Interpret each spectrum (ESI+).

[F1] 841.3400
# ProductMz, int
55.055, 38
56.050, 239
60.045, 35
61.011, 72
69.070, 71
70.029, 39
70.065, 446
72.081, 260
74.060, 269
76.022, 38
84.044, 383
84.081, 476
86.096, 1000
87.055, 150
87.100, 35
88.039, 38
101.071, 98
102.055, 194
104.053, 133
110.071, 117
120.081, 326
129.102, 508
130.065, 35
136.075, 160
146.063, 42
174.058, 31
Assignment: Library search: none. No formula scored well. Low-mass fragments fit 136.075 C8H10NO+, 129.102 C6H13N2O+, 120.081 C8H10N+, 110.071 C5H8N3+, 102.055 C4H8NO2+, 101.071 C4H9N2O+, 87.055 C3H7N2O+, 86.096 C5H12N+, 84.081 C5H10N+, 84.044 C4H6NO+, 74.060 C3H8NO+, 72.081 C4H10N+, 70.065 C4H8N+, 69.070 C5H9+, 56.050 C3H6N+. Possible markers: 136.075 (tyrosine immonium), 120.081 (phenylalanine immonium), 86.096 (leucine or isoleucine immonium). It comes off at 289 s.

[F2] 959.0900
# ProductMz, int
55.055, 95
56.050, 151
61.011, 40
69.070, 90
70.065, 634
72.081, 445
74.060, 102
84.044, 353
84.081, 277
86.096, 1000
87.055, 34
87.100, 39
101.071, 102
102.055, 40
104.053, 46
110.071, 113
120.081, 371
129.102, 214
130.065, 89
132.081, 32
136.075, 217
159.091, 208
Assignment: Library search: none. No formula scored well. Low-mass fragments fit 159.091 C10H11N2+, 136.075 C8H10NO+, 130.065 C9H8N+, 129.102 C6H13N2O+, 120.081 C8H10N+, 110.071 C5H8N3+, 101.071 C4H9N2O+, 86.096 C5H12N+, 84.081 C5H10N+, 84.044 C4H6NO+, 74.060 C3H8NO+, 72.081 C4H10N+, 70.065 C4H8N+, 69.070 C5H9+, 56.050 C3H6N+, 55.055 C4H7+. Possible markers: 159.091 (tryptophan immonium), 136.075 (tyrosine immonium), 120.081 (phenylalanine immonium). It comes off at 297 s.

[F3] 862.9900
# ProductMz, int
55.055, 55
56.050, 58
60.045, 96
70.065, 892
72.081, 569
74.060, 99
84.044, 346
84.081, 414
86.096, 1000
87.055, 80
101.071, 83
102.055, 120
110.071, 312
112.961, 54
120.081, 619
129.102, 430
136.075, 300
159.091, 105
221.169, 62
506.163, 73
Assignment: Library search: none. No formula scored well. Low-mass fragments fit 159.091 C10H11N2+, 136.075 C8H10NO+, 129.102 C6H13N2O+, 120.081 C8H10N+, 110.071 C5H8N3+, 102.055 C4H8NO2+, 101.071 C4H9N2O+, 87.055 C3H7N2O+, 86.096 C5H12N+, 84.081 C5H10N+, 84.044 C4H6NO+, 74.060 C3H8NO+, 72.081 C4H10N+, 70.065 C4H8N+, 60.045 C2H6NO+, 56.050 C3H6N+, 55.055 C4H7+. Possible markers: 136.075 (tyrosine immonium), 120.081 (phenylalanine immonium), 110.071 (histidine immonium). It comes off at 340 s.

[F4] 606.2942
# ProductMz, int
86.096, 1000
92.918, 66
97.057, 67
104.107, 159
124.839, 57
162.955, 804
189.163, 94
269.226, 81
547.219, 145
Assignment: Tentatively the lipid LPC 22:6 (C30H50NO7P, [M+K]+). Another ion of the same compound would help confirm this. It comes off at 358 s.
Peaks: 269.226 C20H29+; 189.163 C14H21+; 162.955 C2H5KO4P+; 104.107 C5H14NO+; 86.096 C5H12N+

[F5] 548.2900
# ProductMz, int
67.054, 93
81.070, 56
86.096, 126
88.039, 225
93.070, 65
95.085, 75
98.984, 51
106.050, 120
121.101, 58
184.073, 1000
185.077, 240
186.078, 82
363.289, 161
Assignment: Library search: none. No formula scored well. Low-mass fragments fit 121.101 C9H13+, 106.050 C3H8NO3+, 95.085 C7H11+, 93.070 C7H9+, 88.039 C3H6NO2+, 86.096 C5H12N+, 81.070 C6H9+, 67.054 C5H7+. It comes off at 372 s.

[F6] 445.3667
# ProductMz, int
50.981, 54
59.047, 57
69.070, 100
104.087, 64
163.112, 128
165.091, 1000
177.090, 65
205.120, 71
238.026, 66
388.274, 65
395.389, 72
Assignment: Ion C29H49O3+, likely [M+H]+ of C29H48O3; structure open. It comes off at 493 s.
Candidates for C29H48O3 [M+H]+, with the chance of each: Cc1c(C)c2c(c(C)c1O)CCC(C)(CCCC(C)CCCC(C)CCCC1(C)CO1)O2 (in silico): 6%; Cc1c(C)c2c(c(C)c1O)CC(=O)C(C)(CCCC(C)CCCC(C)CCCC(C)C)O2: 5%; not listed: 89%
Peaks: 177.090 C11H13O2+; 165.091 C10H13O2+; 163.112 C11H15O+; 69.070 C5H9+

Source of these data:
Sample origin: Mus musculus
Mass spectrometer: Q Exactive
Preparation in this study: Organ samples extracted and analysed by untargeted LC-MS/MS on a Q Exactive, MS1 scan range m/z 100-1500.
Sex: female
Project: ABX 3D Mouse Plates 22-28
Keywords: 3DMouse
Accession: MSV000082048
